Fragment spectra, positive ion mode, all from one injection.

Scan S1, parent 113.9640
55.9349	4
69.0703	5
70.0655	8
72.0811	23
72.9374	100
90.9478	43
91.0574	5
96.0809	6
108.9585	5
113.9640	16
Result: Reads as iron adduct ion (FeC2H4NO+). Estimated probability 0.97. Retention 109 s.

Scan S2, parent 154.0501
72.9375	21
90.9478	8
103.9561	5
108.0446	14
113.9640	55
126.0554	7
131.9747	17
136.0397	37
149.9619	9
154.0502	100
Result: Ion C7H8NO3+, likely [M+H]+ of C7H7NO3; structure open. Retention 110 s.

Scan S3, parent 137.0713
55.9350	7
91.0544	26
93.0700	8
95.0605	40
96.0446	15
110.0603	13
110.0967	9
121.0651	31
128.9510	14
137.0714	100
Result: The ion is C7H9N2O+. Retention 110 s.

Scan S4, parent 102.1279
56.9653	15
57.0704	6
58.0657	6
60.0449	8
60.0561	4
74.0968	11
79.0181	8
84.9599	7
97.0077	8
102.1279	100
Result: Best ion formula, uncertain: C6H16N+. Retention 111 s.

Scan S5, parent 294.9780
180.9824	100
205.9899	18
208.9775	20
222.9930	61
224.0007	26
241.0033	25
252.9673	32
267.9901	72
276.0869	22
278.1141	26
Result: Reads as iron adduct ion (FeC10H9NO6+). Estimated probability 0.81. Retention 112 s.

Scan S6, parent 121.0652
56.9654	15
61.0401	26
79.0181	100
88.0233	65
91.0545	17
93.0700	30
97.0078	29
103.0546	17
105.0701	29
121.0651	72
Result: The ion is C8H9O+. Retention 112 s.

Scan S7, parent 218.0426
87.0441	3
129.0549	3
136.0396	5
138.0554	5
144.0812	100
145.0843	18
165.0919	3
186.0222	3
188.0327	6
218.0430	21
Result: The ion is C9H9NNaO4+. Another ion of the same compound would help confirm this. Much of the strong signal is not assigned to this ion. Retention 113 s.

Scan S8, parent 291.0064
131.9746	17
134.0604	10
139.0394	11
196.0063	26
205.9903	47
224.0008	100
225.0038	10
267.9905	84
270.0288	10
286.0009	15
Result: Unknown. Retention 113 s.

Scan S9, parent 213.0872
88.0758	28	C4H10NO+
95.0494	6	C6H7O+
136.0400	15	C7H6NO2+
149.0964	7
152.0346	27	C7H6NO3+
153.0379	8
178.0504	57	C9H8NO3+
179.0541	10
196.0611	100	C9H10NO4+
197.0650	9
Result: [M+NH4]+ of C9H9NO4, probably N-Acetyl Mesalazine, CC(=O)Nc1ccc(O)c(C(=O)O)c1. Class: Benzene and substituted derivatives. Estimated probability 0.81. Retention 116 s.
Candidates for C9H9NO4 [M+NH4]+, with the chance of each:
  N-Acetyl Mesalazine, CC(=O)Nc1ccc(O)c(C(=O)O)c1, p=81%
  5-acetyl-2-amino-4-hydroxybenzoic acid, CC(=O)c1cc(C(=O)O)c(N)cc1O, p=3%
  none of these, p=16%

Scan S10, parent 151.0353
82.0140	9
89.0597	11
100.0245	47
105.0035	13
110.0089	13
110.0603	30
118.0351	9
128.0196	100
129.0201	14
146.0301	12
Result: Reads as magnesium adduct ion (MgC5H7N2O2+). This scan alone may not settle the call. Estimated probability 0.77. Retention 117 s.

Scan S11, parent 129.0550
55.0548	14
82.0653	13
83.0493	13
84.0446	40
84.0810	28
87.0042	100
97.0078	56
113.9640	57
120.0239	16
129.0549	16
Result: Neutral losses: CH2O2 to 83.0493, C2H2O3 to 55.0548. Fragments with one fitting formula: 84.0446 C4H6NO+, 83.0493 C5H7O+, 55.0548 C4H7+. Commonly read as 84.0446 (glutamate or glutamine fragment), though other structures fit. Retention 118 s.

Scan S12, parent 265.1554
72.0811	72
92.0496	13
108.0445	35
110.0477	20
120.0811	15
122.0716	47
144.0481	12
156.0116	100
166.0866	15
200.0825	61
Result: Best ion formula, uncertain: C14H21N2O3+. This scan alone may not settle the call. Retention 119 s.

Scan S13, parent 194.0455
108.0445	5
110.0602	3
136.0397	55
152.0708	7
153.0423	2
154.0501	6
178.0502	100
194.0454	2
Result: Ion C9H8NO4+, likely [M+H]+ of C9H7NO4; structure open. Retention 119 s.

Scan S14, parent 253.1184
55.0548	9	C4H7+
72.0811	100	C4H10N+
87.0442	14	C4H7O2+
95.0607	5	C5H7N2+
108.0446	7	C6H6NO+
158.0072	19
159.0108	5
162.0553	5	C9H8NO2+
184.0876	8
185.0906	4
Result: Ion C12H17N2O4+, likely [M+H]+ of C12H16N2O4; structure open. Estimated probability 0.84. Retention 121 s.

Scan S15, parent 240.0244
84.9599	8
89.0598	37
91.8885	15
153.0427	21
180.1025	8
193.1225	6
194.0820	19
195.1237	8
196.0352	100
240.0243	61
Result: Neutral losses: CO2 to 196.0352. Retention 122 s.

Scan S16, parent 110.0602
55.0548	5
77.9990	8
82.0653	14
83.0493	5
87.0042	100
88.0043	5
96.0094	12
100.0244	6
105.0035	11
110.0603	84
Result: The ion is C6H8NO+. This scan alone may not settle the call. Much of the strong signal is not assigned to this ion. Retention 123 s.

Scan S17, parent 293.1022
86.0966	7
123.0444	23	C7H7O2+
131.0497	5	C9H7O+
136.0762	35
139.0394	100	C7H7O3+
140.0428	7
149.0600	24	C9H9O2+
153.0548	10	C8H9O3+
275.0916	16	C15H15O5+
276.0860	16
Result: Tentatively Oc1cc(O)c(CC(O)Cc2ccc(O)c(O)c2)c(O)c1 (C15H16O6, [M+H]+). Estimated probability 0.64. Retention 124 s.
Candidates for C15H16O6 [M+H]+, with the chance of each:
  Oc1cc(O)c(CC(O)Cc2ccc(O)c(O)c2)c(O)c1, p=64%
  Oc1cc(O)c(CCC(O)c2cccc(O)c2O)c(O)c1, p=5%
  Oc1cc(O)cc(CC(O)Cc2c(O)cc(O)cc2O)c1, p=4%
  none of these, p=27%

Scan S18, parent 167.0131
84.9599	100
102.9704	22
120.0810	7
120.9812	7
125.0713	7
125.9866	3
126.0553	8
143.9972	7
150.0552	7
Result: Reads as calcium adduct ion (CaC5H7N2O2+). Estimated probability 0.65. Retention 125 s.

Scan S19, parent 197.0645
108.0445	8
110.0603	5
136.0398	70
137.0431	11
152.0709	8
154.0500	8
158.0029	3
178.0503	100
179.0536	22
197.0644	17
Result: [M+H]+ of C9H9NO4, probably N-Acetyl Mesalazine, CC(=O)Nc1ccc(O)c(C(=O)O)c1. The selected precursor is its M+1 isotope peak. Estimated probability 0.71. Retention 125 s.

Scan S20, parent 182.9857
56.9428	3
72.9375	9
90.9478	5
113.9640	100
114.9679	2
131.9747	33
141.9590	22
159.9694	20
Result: Likely inorganic or metal-containing ion. Estimated probability 0.80. Retention 126 s.

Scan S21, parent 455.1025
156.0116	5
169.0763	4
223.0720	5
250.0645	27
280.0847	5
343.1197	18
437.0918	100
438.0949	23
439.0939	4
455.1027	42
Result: Tentative formulas, best first: C21H19N4O6S+, score 0.45. Neutral losses: H2O to 437.0918. Retention 127 s.

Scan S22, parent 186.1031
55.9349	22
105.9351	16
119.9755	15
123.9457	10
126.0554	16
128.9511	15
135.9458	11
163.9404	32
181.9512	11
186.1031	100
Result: No annotation. Retention 127 s.

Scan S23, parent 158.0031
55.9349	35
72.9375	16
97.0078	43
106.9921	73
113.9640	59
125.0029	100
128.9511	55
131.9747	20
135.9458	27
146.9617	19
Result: Reads as iron adduct ion (FeC5H10O2+). This scan alone may not settle the call. Estimated probability 0.93. Retention 129 s.

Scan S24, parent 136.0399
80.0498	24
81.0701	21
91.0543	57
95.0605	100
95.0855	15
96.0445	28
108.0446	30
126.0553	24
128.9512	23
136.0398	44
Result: Best ion formula, uncertain: C7H6NO2+. Retention 130 s.

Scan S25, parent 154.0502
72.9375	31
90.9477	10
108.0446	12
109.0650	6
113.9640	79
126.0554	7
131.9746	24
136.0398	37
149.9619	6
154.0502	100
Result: Ion C7H8NO3+, likely [M+H]+ of C7H7NO3; structure open. Retention 130 s.

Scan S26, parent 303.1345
72.0811	6	C4H10N+
86.0966	20	C5H12N+
90.9766	17
152.0709	13	C8H10NO2+
157.1337	11
195.0923	55	C13H11N2+
196.0958	8
285.1236	100	C16H17N2O3+
286.1273	16
303.1344	56	precursor
Result: Tentatively Aspergillspin B, OCC(O)C(O)CC(O)c1nccc2c1[nH]c1ccccc12 (C16H18N2O4, [M+H]+). Estimated probability 0.62. Retention 131 s.
Candidates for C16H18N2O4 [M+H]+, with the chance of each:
  Aspergillspin B, OCC(O)C(O)CC(O)c1nccc2c1[nH]c1ccccc12, p=62%
  none of these, p=38%

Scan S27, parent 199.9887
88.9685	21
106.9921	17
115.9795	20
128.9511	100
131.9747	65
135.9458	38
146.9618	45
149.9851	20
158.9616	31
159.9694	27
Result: Likely inorganic or metal-containing ion. Estimated probability 0.80. Retention 132 s.

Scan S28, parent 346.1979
72.0811	26	C4H10N+
86.0966	26	C5H12N+
132.1027	10	C6H14NO2+
142.0869	14	C7H12NO2+
165.0551	11	C9H9O3+
187.1082	100	C8H15N2O3+
215.1028	20	C9H15N2O4+
301.1196	13
311.1028	20
329.1136	16
Result: [M+H]+ of C15H27N3O6; a weak lead is Asp-Val-Leu, CC(C)CC(NC(=O)C(NC(=O)C(N)CC(=O)O)C(C)C)C(=O)O or something close to it. Class: Polypeptides. Estimated probability 0.50. Retention 132 s.
Candidates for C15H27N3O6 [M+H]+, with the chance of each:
  Asp-Val-Leu, CC(C)CC(NC(=O)C(NC(=O)C(N)CC(=O)O)C(C)C)C(=O)O, p=29%
  Asp-Val-Ile, CCC(C)C(NC(=O)C(NC(=O)C(N)CC(=O)O)C(C)C)C(=O)O, p=12%
  none of these, p=59%

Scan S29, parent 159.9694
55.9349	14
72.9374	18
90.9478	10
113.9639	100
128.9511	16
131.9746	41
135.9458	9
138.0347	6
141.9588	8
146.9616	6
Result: Likely inorganic or metal-containing ion. Estimated probability 0.80. Retention 133 s.

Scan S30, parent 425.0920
169.0762	4
193.0614	8	C9H9N2O3+
213.1237	5
250.0739	6
282.0637	4
315.1239	4	C19H15N4O+
343.1192	17	C20H15N4O2+
407.0811	100	C20H15N4O4S+
408.0842	24
425.0917	45	precursor
Result: Ion C20H17N4O5S+, likely [M+H]+ of C20H16N4O5S; structure open. Estimated probability 0.89. Retention 133 s.

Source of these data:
Organism or sample type: Homo sapiens
MS platform: Q Exactive
Preparation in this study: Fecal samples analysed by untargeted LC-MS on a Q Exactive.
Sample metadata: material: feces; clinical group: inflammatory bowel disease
Study: IBD Stool Samples Metabolomics
Accession: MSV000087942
